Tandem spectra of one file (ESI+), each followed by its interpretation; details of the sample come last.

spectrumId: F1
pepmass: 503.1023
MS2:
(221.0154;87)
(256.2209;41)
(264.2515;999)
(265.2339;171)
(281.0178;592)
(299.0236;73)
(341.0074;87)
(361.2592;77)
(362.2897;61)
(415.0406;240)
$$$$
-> Likely siloxane background ion. This scan alone may not settle the call. tR 3360 s.

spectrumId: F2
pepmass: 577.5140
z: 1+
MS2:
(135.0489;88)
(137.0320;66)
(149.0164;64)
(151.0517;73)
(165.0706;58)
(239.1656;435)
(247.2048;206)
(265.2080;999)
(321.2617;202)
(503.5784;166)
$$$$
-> Composition C37H69O4+; not identified further. This scan alone may not settle the call. tR 3364 s.

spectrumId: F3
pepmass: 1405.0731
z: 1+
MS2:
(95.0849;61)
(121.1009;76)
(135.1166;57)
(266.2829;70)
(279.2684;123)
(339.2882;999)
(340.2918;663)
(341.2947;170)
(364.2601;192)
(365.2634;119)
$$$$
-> By mass alone: 135.1166 C10H15+, 121.1009 C9H13+, 95.0849 C7H11+. tR 3469 s.

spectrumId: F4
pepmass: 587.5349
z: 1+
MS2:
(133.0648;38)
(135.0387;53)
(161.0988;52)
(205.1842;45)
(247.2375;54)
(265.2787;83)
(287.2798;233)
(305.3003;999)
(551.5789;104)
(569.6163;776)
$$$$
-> Ion formula probably C39H71O3+. This scan alone may not settle the call. Much of the strong signal is not assigned to this ion. tR 3488 s.

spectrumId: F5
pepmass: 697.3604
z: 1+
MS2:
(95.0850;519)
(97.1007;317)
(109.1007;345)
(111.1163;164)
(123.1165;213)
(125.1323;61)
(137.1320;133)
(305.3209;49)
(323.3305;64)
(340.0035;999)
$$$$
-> By mass alone: 137.1320 C10H17+, 125.1323 C9H17+, 123.1165 C9H15+, 111.1163 C8H15+, 109.1007 C8H13+, 97.1007 C7H13+, 95.0850 C7H11+. tR 3566 s.

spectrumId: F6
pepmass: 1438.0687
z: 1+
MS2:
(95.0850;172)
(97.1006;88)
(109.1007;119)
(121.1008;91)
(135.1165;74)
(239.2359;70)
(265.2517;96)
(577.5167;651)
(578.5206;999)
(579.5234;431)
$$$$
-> By mass alone: 135.1165 C10H15+, 121.1008 C9H13+, 109.1007 C8H13+, 97.1006 C7H13+, 95.0850 C7H11+. tR 3377 s.

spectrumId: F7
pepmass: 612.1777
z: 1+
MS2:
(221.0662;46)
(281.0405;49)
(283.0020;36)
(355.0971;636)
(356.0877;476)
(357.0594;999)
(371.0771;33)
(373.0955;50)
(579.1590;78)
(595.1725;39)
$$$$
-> Likely siloxane background ion. This scan alone may not settle the call. tR 3525 s.

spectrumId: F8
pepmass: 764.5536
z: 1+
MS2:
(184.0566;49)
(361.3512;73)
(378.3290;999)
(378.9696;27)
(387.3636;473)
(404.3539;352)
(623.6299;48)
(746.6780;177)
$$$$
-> Tentatively the lipid PC 36:4 (C44H80NO8P, [M+H-H2O]+). This scan alone may not settle the call. tR 3431 s.

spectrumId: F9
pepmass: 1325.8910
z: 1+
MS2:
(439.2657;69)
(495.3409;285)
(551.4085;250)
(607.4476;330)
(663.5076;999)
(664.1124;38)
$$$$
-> Ion formula probably C84H127O8P2+. This ion alone may not settle the call. Much of the strong signal is not assigned to this ion. tR 3538 s.

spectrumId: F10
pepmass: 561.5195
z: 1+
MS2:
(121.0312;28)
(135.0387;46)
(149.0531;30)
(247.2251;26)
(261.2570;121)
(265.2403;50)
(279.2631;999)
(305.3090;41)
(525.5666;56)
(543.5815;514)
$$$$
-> Ion formula probably C37H69O3+. This scan alone may not settle the call. Much of the strong signal is not assigned to this ion. tR 3469 s.

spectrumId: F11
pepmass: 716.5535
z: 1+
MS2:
(339.3611;276) <C23H47O+>
(350.3043;46) <C22H40NO2+>
(353.3726;152)
(364.3258;499)
(378.3007;999) <C23H40NO3+>
(378.9352;43)
(390.3093;23)
(392.3559;51)
(404.3384;48)
(698.6354;198)
$$$$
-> Ion formula probably C40H79NO7P+. This scan alone may not settle the call. tR 3547 s.

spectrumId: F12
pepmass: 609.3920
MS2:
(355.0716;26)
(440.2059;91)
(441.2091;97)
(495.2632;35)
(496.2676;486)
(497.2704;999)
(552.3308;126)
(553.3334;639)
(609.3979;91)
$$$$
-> Ion formula probably C38H56O4P+. The selected precursor is its M+2 isotope peak. tR 3542 s.

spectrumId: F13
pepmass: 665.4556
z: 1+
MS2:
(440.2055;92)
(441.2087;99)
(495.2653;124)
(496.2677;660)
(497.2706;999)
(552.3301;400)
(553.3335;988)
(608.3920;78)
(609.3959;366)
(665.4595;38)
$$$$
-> Ion formula probably C42H64O4P+. The selected precursor is its M+2 isotope peak. tR 3529 s.

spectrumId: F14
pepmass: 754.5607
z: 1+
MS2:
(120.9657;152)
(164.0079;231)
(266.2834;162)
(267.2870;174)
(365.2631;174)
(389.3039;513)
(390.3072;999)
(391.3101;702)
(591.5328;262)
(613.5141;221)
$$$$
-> No annotation. tR 3452 s.

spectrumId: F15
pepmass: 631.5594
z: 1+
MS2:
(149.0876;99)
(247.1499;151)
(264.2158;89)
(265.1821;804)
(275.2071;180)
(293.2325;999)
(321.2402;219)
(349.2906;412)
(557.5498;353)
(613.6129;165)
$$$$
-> Ion formula probably C41H75O4+. This scan alone may not settle the call. tR 3555 s.

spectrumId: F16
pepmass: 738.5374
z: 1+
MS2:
(280.3293;23)
(361.3287;316) <C21H45O4+>
(378.3268;999)
(390.3210;27)
(597.5952;21)
(720.5935;149)
$$$$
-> Ion formula probably C42H77NO7P+. Class: Glycerophospholipids. This scan alone may not settle the call. tR 3388 s.

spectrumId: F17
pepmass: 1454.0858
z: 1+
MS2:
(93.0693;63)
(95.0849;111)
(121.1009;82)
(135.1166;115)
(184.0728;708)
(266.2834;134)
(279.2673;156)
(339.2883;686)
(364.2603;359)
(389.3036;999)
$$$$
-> By mass alone: 135.1166 C10H15+, 121.1009 C9H13+, 95.0849 C7H11+, 93.0693 C7H9+. tR 3465 s.

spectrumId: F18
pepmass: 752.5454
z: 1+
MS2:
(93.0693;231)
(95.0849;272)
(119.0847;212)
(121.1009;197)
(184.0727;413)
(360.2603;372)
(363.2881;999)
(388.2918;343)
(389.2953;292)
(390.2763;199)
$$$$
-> By mass alone: 121.1009 C9H13+, 119.0847 C9H11+, 95.0849 C7H11+, 93.0693 C7H9+. tR 3409 s.

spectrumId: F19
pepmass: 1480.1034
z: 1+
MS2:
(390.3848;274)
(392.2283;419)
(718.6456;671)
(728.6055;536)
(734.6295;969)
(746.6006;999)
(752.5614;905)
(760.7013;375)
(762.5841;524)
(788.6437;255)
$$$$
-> Composition C84H157N2O14P2+; not identified further. This ion alone may not settle the call. Much of the strong signal is not assigned to this ion. tR 3504 s.

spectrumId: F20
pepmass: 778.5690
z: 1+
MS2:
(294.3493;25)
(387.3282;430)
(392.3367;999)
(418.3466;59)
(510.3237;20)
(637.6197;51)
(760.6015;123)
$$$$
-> Ion formula probably C45H81NO7P+. tR 3521 s.

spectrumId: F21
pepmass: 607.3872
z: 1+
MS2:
(95.0850;47) <C7H11+>
(97.1006;23)
(109.1008;35)
(383.1399;23)
(439.2021;232) <C26H32O4P+>
(495.2644;999) <C30H40O4P+>
(551.3265;287) <C34H48O4P+>
(607.3885;21) <C38H56O4P+ precursor>
$$$$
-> Likely formula C38H55O4P ([M+H]+, ion C38H56O4P+). tR 3531 s.
Chance of each structure for C38H55O4P [M+H]+: CC(C)(C)c1ccc(OP(=O)(Oc2ccc(C(C)(C)C)cc2C(C)(C)C)Oc2ccc(C(C)(C)C)cc2C(C)(C)C)cc1 (in silico): 0.15; (2-tert-butylphenyl) bis(2,4-ditert-butylphenyl) phosphate, CC(C)(C)c1ccc(OP(=O)(Oc2ccccc2C(C)(C)C)Oc2ccc(C(C)(C)C)cc2C(C)(C)C)c(C(C)(C)C)c1: 0.06; none of these: 0.79

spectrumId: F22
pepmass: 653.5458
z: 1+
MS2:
(171.0373;87)
(173.0467;81)
(185.0898;80)
(199.0843;86)
(201.1175;86)
(213.1070;82)
(267.1700;85)
(341.2928;215)
(367.3340;999) <C27H43+>
(369.3402;142)
$$$$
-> Composition C43H73O4+; not identified further. This scan alone may not settle the call. tR 3425 s.

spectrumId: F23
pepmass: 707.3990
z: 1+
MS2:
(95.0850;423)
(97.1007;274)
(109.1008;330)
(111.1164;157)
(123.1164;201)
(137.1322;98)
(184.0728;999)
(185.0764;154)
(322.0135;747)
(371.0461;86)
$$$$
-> By mass alone: 137.1322 C10H17+, 123.1164 C9H15+, 111.1164 C8H15+, 109.1008 C8H13+, 97.1007 C7H13+, 95.0850 C7H11+. tR 3509 s.

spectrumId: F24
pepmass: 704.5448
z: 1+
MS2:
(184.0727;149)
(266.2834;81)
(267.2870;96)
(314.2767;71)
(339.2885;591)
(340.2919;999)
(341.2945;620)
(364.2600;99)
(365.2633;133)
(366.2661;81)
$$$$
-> Ion formula probably C39H77NO7P+. The selected precursor is its M+2 isotope peak. tR 3465 s.

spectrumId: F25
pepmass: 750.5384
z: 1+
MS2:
(184.0498;56)
(266.3080;26)
(294.3384;23)
(359.3172;262) <C24H41NO+•>
(364.3087;596)
(387.3495;249) <C26H45NO+•>
(390.3116;45) <C21H45NO3P+>
(392.3195;999)
(609.5812;49)
(732.6166;209)
$$$$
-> Ion formula probably C43H77NO7P+. This scan alone may not settle the call. tR 3408 s.

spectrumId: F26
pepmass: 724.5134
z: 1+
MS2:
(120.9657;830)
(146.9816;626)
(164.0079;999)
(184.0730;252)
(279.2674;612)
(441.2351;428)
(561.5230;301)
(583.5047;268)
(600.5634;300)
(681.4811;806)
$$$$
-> Unknown. tR 3545 s.

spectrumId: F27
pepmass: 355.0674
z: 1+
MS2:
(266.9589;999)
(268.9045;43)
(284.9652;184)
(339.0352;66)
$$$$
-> Likely inorganic or metal-containing ion. tR 3533 s.

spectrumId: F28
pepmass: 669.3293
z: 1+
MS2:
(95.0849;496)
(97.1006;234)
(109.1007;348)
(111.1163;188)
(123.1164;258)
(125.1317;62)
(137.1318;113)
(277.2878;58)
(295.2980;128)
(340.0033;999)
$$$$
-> By mass alone: 137.1318 C10H17+, 125.1317 C9H17+, 123.1164 C9H15+, 111.1163 C8H15+, 109.1007 C8H13+, 97.1006 C7H13+, 95.0849 C7H11+. tR 3398 s.

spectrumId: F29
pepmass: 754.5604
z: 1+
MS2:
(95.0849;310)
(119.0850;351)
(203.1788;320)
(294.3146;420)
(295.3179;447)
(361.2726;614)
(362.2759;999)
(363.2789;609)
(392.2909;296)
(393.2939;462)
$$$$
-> By mass alone: 119.0850 C9H11+, 95.0849 C7H11+. tR 3514 s.

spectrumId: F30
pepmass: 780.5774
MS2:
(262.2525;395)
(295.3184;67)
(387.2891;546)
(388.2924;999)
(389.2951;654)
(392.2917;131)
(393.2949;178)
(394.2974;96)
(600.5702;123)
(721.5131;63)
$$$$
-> Ion formula probably C45H81NO7P+. The selected precursor is its M+2 isotope peak. tR 3509 s.

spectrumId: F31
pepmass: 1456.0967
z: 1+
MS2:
(93.0696;73) <C7H9+>
(95.0850;125) <C7H11+>
(97.1003;88) <C7H13+>
(109.1007;100) <C8H13+>
(121.1007;123) <C9H13+>
(135.1161;105) <C10H15+>
(184.0726;278) <C5H15NO4P+>
(292.2991;192) <C20H38N+>
(339.2883;999) <C21H39O3+>
(390.2749;141) <C20H41NO4P+>
$$$$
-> Likely the lipid PE O-36:3 (C41H78NO7P, [2M+H]+). This ion alone may not settle the call. tR 3488 s.

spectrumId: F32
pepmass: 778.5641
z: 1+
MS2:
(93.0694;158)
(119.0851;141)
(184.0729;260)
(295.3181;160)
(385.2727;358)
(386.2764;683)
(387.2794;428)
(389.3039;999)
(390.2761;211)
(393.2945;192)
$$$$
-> By mass alone: 119.0851 C9H11+, 93.0694 C7H9+. tR 3461 s.

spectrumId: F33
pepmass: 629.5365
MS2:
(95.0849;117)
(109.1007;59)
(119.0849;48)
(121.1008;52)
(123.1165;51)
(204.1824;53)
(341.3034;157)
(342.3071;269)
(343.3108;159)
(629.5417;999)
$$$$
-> By mass alone: 123.1165 C9H15+, 121.1008 C9H13+, 119.0849 C9H11+, 109.1007 C8H13+, 95.0849 C7H11+. tR 3419 s.

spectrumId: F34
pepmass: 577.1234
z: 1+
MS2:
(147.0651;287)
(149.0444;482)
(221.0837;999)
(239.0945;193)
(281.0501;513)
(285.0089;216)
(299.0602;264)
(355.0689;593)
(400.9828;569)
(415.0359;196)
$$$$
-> No confident match or formula. tR 3529 s.

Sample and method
Source: Homo sapiens
Mass spectrometer: LTQ Orbitrap Velos
Preparation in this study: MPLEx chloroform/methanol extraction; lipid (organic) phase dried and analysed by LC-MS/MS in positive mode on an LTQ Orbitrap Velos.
Sample: time: 0 hours; method: lipidomics, positive mode; treatment: MERS-CoV delta35 mutant infection; material: Calu-3 2B4 cells
Project: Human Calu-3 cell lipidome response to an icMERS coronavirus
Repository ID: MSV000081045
